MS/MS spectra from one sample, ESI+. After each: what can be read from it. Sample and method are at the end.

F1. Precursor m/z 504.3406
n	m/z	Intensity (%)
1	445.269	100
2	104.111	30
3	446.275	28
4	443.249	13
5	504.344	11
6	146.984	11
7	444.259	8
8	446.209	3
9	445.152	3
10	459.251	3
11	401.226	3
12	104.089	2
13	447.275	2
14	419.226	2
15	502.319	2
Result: Tentatively the lipid LPC O-16:0 (C24H52NO6P, [M+Na]+). Estimated probability 0.61. Elutes at 363 s.
Peaks:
  146.984 C4H4O4P+
  445.269 C21H43NaO6P+
  504.344 precursor

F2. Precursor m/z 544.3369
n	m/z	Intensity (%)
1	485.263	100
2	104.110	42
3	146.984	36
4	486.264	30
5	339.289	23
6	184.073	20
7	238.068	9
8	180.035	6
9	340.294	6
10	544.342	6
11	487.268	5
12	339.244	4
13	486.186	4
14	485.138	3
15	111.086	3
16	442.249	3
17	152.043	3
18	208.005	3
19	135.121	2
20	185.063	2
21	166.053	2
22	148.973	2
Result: C26H52NNaO7P+; most likely C26H52NO7P as [M+Na]+. No structure assigned. Estimated probability 0.95. Elutes at 364 s.
Peaks:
  146.984 C4H4O4P+
  485.263 C23H43NaO7P+
  544.342 precursor

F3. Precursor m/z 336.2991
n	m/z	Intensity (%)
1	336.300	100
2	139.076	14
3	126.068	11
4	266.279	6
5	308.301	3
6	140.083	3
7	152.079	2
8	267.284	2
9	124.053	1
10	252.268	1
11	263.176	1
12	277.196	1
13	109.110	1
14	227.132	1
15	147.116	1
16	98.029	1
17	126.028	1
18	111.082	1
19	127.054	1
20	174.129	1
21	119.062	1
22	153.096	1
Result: Ion formula probably C20H38N3O+. This scan alone may not settle the call. Elutes at 370 s.

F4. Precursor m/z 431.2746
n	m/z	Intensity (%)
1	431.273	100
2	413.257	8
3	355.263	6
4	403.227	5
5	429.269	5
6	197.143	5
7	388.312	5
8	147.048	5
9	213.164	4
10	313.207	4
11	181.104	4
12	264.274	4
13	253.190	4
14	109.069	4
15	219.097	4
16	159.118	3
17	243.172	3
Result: Ion formula probably C24H40NaO5+. This scan alone may not settle the call. Elutes at 372 s.

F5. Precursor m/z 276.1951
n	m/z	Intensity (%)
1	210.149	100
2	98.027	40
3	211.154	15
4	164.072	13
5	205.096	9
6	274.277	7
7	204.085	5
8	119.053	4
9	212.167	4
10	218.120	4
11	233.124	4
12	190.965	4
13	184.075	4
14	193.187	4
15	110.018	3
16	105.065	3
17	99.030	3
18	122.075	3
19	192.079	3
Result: C17H26NO2+; most likely C17H25NO2 as [M+H]+. No structure assigned. Estimated probability 0.72. Elutes at 375 s.
Candidates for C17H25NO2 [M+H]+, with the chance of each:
  N-Octyl bicycloheptene dicarboximide, CCCCC(CC)CN1C(=O)C2C3C=CC(C3)C2C1=O: 0.13
  C#CC=CCC1CCC(CCC(O)=CO)C2CCCN12: 0.03
  something else: 0.84
Peaks:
  164.072 C9H10NO2+
  210.149 C12H20NO2+
  212.167 C12H22NO2+
  218.120 C13H16NO2+

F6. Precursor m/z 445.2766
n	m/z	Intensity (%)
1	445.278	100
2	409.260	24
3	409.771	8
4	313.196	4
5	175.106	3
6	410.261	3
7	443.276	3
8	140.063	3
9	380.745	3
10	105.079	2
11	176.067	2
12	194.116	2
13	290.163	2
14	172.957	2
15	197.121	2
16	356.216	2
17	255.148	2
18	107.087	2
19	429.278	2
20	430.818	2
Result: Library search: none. Formula: undetermined. Mass differences fit 2 H2O to 409.260. Small ions: 107.087 C8H11+. Elutes at 375 s.

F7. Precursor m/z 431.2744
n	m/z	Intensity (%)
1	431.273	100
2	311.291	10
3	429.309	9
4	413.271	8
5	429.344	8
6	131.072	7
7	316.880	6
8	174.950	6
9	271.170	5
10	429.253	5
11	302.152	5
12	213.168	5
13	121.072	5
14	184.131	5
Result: Ion formula probably C24H40NaO5+. This scan alone may not settle the call. Elutes at 379 s.

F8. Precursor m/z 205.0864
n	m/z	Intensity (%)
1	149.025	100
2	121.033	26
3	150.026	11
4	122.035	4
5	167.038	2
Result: Likely Monobutyl phthalate, CCCCOC(=O)c1ccccc1C(=O)O (C12H14O4, [M+H-H2O]+). This scan alone may not settle the call. Estimated probability 0.73. Elutes at 380 s.
Candidates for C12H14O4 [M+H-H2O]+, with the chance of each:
  Monobutyl phthalate, CCCCOC(=O)c1ccccc1C(=O)O: 0.73
  something else: 0.27
Peaks:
  149.025 C8H5O3+ from *C(=O)c1ccccc1C(=O)O

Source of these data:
Source given for the study: animalia
MS platform: maXis
Preparation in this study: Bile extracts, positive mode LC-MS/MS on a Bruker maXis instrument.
Method: positive mode LC-MS/MS, maXis
Material: bile
Title: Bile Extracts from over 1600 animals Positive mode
Tags: Bile Acids, Animals, Bile Salts
